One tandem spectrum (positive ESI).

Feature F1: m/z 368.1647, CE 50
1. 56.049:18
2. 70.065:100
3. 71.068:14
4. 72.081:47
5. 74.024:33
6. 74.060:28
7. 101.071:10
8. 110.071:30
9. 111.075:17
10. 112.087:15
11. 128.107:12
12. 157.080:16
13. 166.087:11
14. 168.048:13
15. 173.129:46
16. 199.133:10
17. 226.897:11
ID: Ion C14H28N3O6S+, likely [M+H]+ of C14H27N3O6S; structure open. The selected precursor is its M+2 isotope peak. The spectrum may be mixed. Retention 9.4 min.

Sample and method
Organism: Escherichia coli
Acquired on: Thermo Orbitrap Exploris 240
Dose: 4x MIC
Strain: clinical isolate
Material: culture supernatant
Time: 0 h
Title: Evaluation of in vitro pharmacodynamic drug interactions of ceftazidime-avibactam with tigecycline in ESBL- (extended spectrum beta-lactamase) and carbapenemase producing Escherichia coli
